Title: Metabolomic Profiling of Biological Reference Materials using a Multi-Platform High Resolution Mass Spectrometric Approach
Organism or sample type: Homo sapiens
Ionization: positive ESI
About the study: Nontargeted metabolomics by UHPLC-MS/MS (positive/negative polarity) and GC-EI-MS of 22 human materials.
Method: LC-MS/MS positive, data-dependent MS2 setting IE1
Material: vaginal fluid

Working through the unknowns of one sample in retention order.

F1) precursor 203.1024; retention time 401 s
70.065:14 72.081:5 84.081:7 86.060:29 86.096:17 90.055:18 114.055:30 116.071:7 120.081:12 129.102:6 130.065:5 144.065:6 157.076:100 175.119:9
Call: Composition C8H15N2O4+; not identified further.

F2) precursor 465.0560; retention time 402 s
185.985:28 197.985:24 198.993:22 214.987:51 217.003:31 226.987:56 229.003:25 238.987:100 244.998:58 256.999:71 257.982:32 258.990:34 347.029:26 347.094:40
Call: Not annotated.

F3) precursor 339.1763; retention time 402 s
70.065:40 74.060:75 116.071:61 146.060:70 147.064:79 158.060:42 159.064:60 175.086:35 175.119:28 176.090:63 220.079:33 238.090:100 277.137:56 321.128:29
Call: Small ions: 116.071 C5H10NO2+, 74.060 C3H8NO+, 70.065 C4H8N+.

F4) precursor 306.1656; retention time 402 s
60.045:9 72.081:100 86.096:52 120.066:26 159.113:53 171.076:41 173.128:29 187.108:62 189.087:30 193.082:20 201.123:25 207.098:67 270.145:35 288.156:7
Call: [M+H]+ of C12H23N3O6; a weak lead is Val-Ser-Thr, CC(C)C(N)C(=O)NC(CO)C(=O)NC(C(=O)O)C(C)O or something close to it. Class: Polypeptides.
Peaks:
60.045: C2H6NO+
72.081: C4H10N+
86.096: C5H12N+
120.066: C4H10NO3+
159.113: C7H15N2O2+
171.076: C7H11N2O3+
173.128: C8H17N2O2+
187.108: C8H15N2O3+
189.087: C7H13N2O4+
193.082: C6H13N2O5+
201.123: C9H17N2O3+
207.098: C7H15N2O5+ (C5H9NO lost)
270.145: C12H20N3O4+ (2 H2O lost)
288.156: C12H22N3O5+ (H2O lost)
Possible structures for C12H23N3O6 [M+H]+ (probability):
Val-Ser-Thr, CC(C)C(N)C(=O)NC(CO)C(=O)NC(C(=O)O)C(C)O, p=0.39
other, p=0.61

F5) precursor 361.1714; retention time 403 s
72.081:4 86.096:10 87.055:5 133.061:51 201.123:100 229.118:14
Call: C14H25N4O7+; most likely C14H24N4O7 as [M+H]+. No structure assigned. Class: Polypeptides.
Peaks:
72.081: C4H10N+
86.096: C5H12N+
87.055: C3H7N2O+
133.061: C4H9N2O3+
201.123: C9H17N2O3+
229.118: C10H17N2O4+
Possible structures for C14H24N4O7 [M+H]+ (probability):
Asp-Leu-Asn, CC(C)CC(NC(=O)C(N)CC(=O)O)C(=O)NC(CC(N)=O)C(=O)O, p=0.15
other, p=0.85

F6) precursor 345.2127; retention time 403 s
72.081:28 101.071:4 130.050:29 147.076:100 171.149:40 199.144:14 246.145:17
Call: C15H29N4O5+; most likely C15H28N4O5 as [M+H]+. No structure assigned. This scan alone may not settle the call.
Peaks:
72.081: C4H10N+
101.071: C4H9N2O+
130.050: C5H8NO3+
147.076: C5H11N2O3+
171.149: C9H19N2O+
199.144: C10H19N2O2+
246.145: C10H20N3O4+ (C5H9NO lost)
Possible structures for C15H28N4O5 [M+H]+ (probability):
Val-Leu-Asn, CC(C)CC(NC(=O)C(N)C(C)C)C(=O)NC(CC(N)=O)C(=O)O, p=0.15
Val-Ile-Asn, CCC(C)C(NC(=O)C(N)C(C)C)C(=O)NC(CC(N)=O)C(=O)O, p=0.06
other, p=0.79

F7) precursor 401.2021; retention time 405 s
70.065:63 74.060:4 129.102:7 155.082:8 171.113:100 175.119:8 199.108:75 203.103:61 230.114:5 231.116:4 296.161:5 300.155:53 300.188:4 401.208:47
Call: C17H29N4O7+; most likely C17H28N4O7 as [M+H]+. No structure assigned.
Peaks:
70.065: C4H8N+
74.060: C3H8NO+
129.102: C6H13N2O+
155.082: C7H11N2O2+
171.113: C8H15N2O2+
175.119: C6H15N4O2+
199.108: C9H15N2O3+
203.103: C8H15N2O4+
230.114: C9H16N3O4+
296.161: C14H22N3O4+
300.155: C13H22N3O5+
401.208: C17H29N4O7+ precursor
Possible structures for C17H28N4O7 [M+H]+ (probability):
CC(O)C(NC(=O)C1CCCN1)C(=O)N1CCCC1C(=O)NC(CO)C(=O)O, p=0.14
CC(O)C(N)C(=O)N1CCCC1C(=O)NC(CO)C(=O)N1CCCC1C(=O)O, p=0.11
CC(O)C(N)C(=O)N1CCCC1C(=O)N1CCCC1C(=O)NC(CO)C(=O)O (in silico), p=0.03
other, p=0.72

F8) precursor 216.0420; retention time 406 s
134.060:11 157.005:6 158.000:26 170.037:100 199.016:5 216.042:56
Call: Tentatively 3-Chlorotyrosine, NC(Cc1ccc(O)c(Cl)c1)C(=O)O (C9H10ClNO3, [M+H]+). Class: Carboxylic acids and derivatives.
Peaks:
134.060: C8H8NO+ (CH3ClO2 lost)
157.005: C7H6ClO2+ (C2H5NO lost)
158.000: C6H5ClNO2+ (C3H6O lost)
170.037: C8H9ClNO+ (CH2O2 lost)
199.016: C9H8ClO3+ (NH3 lost)
216.042: C9H11ClNO3+ precursor
Possible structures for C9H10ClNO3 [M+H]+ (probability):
3-Chlorotyrosine, NC(Cc1ccc(O)c(Cl)c1)C(=O)O, p=0.52
other, p=0.48

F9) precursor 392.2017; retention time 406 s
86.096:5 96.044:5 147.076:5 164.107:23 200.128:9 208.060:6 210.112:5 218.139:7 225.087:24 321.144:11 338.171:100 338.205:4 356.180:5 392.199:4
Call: Ranked ion formulas (unconfirmed): C18H35NO4PS+, score 0.40; C16H30N3O8+, score 0.33. Mass differences fit 3 H2O to 338.171. Small ions: 164.107 C10H14NO+, 147.076 C5H11N2O3+, 86.096 C5H12N+.

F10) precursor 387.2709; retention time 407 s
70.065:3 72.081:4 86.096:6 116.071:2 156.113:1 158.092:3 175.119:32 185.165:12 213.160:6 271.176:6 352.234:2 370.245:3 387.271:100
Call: [M+H]+ of C17H34N6O4; a weak lead is VIR, CCC(C)C(NC(=O)C(N)C(C)C)C(=O)NC(CCCN=C(N)N)C(=O)O or something close to it. Class: Polypeptides.
Peaks:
70.065: C4H8N+
72.081: C4H10N+
86.096: C5H12N+
116.071: C5H10NO2+
156.113: C7H14N3O+
158.092: C6H12N3O2+
175.119: C6H15N4O2+
185.165: C10H21N2O+
213.160: C11H21N2O2+
271.176: C12H23N4O3+
352.234: C17H30N5O3+ (H2O + NH3 lost)
370.245: C17H32N5O4+ (NH3 lost)
387.271: C17H35N6O4+ precursor

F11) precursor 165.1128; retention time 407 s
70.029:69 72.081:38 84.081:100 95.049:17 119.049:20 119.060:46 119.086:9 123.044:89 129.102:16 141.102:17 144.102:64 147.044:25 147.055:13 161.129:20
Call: Small ions: 119.060 C7H7N2+, 84.081 C5H10N+, 72.081 C4H10N+.

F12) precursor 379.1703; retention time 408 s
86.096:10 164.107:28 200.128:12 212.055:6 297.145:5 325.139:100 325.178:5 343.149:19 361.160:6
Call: Ranked ion formulas (unconfirmed): C15H27N2O9+, score 0.84. The first would be C15H26N2O9 as [M+H]+. Assuming C15H27N2O9+: fragment formulas: 361.160 C15H25N2O8+, 343.149 C15H23N2O7+, 325.139 C15H21N2O6+, 297.145 C14H21N2O5+, 200.128 C10H18NO3+, 164.107 C10H14NO+, 86.096 C5H12N+. Mass differences fit 2 H2O to 343.149, 3 H2O to 325.139.

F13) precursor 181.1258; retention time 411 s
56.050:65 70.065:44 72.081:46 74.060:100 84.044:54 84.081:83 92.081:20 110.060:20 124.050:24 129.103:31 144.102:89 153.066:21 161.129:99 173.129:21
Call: Unknown.

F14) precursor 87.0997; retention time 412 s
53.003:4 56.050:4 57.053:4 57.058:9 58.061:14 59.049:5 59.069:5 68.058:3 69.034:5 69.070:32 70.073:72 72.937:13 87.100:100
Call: Mass differences fit NH3 to 70.073.

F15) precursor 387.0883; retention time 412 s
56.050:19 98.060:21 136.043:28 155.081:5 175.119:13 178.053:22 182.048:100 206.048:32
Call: Ranked ion formulas (unconfirmed): C12H23N2O8S2+, score 0.31. Small ions: 155.081 C7H11N2O2+, 98.060 C5H8NO+, 56.050 C3H6N+.

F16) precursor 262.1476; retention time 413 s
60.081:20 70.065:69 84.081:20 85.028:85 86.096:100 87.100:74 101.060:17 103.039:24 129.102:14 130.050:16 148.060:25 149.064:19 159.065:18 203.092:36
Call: [M+H]+ of C11H20N2O5; a weak lead is Leu-Glu, CC(C)CC(N)C(=O)NC(CCC(=O)O)C(=O)O or something close to it. What was isolated is the M+1 isotope of that ion.

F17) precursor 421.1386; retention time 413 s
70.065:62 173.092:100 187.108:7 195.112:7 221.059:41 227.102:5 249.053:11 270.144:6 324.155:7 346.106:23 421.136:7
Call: Ranked ion formulas (unconfirmed): C15H25N4O8S+, score 0.22. Mass differences fit C2H5NO2 to 346.106. Small ions: 173.092 C7H13N2O3+, 70.065 C4H8N+.

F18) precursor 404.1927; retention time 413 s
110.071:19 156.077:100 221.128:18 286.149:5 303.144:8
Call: C19H26N5O5+; most likely C19H25N5O5 as [M+H]+. No structure assigned.
Peaks:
110.071: C5H8N3+
156.077: C6H10N3O2+
221.128: C12H17N2O2+
303.144: C15H19N4O3+
Possible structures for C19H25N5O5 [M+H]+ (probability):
CC(O)C(N)C(=O)NC(Cc1ccccc1)C(=O)NC(Cc1cnc[nH]1)C(=O)O, p=0.08
NC(CCO)C(=O)NC(Cc1ccccc1)C(=O)NC(Cc1cnc[nH]1)C(=O)O (in silico), p=0.04
NC(Cc1ccccc1)C(=O)NC(CCO)C(=O)NC(Cc1cnc[nH]1)C(=O)O (in silico), p=0.03
other, p=0.85

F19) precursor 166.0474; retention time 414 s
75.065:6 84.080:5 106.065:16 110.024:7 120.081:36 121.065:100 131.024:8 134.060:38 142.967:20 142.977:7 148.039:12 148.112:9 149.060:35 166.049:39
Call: Composition C6H9NNaO3+; not identified further. Another ion of the same compound would help confirm this.

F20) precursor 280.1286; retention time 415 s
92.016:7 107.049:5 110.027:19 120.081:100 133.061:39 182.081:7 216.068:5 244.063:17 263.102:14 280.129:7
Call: [M+H]+ of C13H17N3O4; a weak lead is Phe-Asn, NC(=O)CC(NC(=O)C(N)Cc1ccccc1)C(=O)O or something close to it. Class: Carboxylic acids and derivatives.
Peaks:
107.049: C7H7O+
120.081: C8H10N+
133.061: C4H9N2O3+
182.081: C9H12NO3+ (C4H6N2O lost)
263.102: C13H15N2O4+ (NH3 lost)
280.129: C13H18N3O4+ precursor
Possible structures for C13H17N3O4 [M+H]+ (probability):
Phe-Asn, NC(=O)CC(NC(=O)C(N)Cc1ccccc1)C(=O)O, p=0.68
other, p=0.32

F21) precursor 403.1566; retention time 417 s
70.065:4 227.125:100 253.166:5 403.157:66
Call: Mass differences fit C6H8O6 to 227.125.

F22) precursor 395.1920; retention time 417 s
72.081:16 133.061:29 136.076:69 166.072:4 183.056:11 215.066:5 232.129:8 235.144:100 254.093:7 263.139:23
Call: [M+H]+ of C18H26N4O6; a weak lead is Tyr-Val-Asn, CC(C)C(NC(=O)C(N)Cc1ccc(O)cc1)C(=O)NC(CC(N)=O)C(=O)O or something close to it.
Peaks:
72.081: C4H10N+
133.061: C4H9N2O3+
136.076: C8H10NO+
183.056: C11H7N2O+
215.066: C8H11N2O5+
232.129: C9H18N3O4+
235.144: C13H19N2O2+
263.139: C14H19N2O3+
Possible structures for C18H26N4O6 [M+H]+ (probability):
Tyr-Val-Asn, CC(C)C(NC(=O)C(N)Cc1ccc(O)cc1)C(=O)NC(CC(N)=O)C(=O)O, p=0.65
other, p=0.35

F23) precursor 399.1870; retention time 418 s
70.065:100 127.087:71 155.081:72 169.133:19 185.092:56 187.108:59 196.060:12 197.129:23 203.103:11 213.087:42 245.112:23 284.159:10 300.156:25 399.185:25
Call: Ranked ion formulas (unconfirmed): C17H27N4O7+, score 0.29. Small ions: 169.133 C9H17N2O+, 155.081 C7H11N2O2+, 127.087 C6H11N2O+, 70.065 C4H8N+.

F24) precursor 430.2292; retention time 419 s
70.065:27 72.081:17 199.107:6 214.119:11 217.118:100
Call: Tentative composition C18H32N5O7+.
Peaks:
70.065: C4H8N+
72.081: C4H10N+
199.107: C9H15N2O3+
214.119: C9H16N3O3+
217.118: C9H17N2O4+

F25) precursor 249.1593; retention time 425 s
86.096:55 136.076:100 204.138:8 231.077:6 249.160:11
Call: Tentative composition C14H21N2O2+.
Peaks:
86.096: C5H12N+
136.076: C8H10NO+
204.138: C13H18NO+ (CH3NO lost)
249.160: C14H21N2O2+ precursor

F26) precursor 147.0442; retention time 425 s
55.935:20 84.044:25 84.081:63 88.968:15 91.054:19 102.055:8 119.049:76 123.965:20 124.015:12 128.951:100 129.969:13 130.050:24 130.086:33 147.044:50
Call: Mass differences fit CO to 119.049. Small ions: 91.054 C7H7+, 84.081 C5H10N+, 84.044 C4H6NO+.

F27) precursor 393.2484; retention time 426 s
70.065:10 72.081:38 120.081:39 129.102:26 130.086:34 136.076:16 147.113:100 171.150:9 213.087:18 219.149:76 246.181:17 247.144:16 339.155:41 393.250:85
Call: Tentative composition C20H33N4O4+.
Peaks:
70.065: C4H8N+
72.081: C4H10N+
120.081: C8H10N+
129.102: C6H13N2O+
130.086: C6H12NO2+
136.076: C8H10NO+
147.113: C6H15N2O2+
171.150: C9H19N2O+
213.087: C9H13N2O4+
219.149: C13H19N2O+
246.181: C11H24N3O3+
247.144: C14H19N2O2+
393.250: C20H33N4O4+ precursor
Possible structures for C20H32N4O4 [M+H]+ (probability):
phenylalanylvalyllysine, CC(C)C(NC(=O)C(N)Cc1ccccc1)C(=O)NC(CCCCN)C(=O)O, p=0.31
valylphenylalanyllysine, CC(C)C(N)C(=O)NC(Cc1ccccc1)C(=O)NC(CCCCN)C(=O)O, p=0.11
other, p=0.58

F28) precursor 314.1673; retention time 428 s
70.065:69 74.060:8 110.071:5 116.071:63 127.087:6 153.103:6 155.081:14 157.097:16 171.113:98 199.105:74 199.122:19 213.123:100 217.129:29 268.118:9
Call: Small ions: 171.113 C8H15N2O2+, 157.097 C7H13N2O2+, 127.087 C6H11N2O+, 116.071 C5H10NO2+, 110.071 C5H8N3+, 74.060 C3H8NO+, 70.065 C4H8N+.

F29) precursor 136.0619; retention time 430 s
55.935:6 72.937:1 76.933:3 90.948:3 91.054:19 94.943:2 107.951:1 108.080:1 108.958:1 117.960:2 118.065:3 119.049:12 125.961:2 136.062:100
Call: Composition C5H6N5+; not identified further.
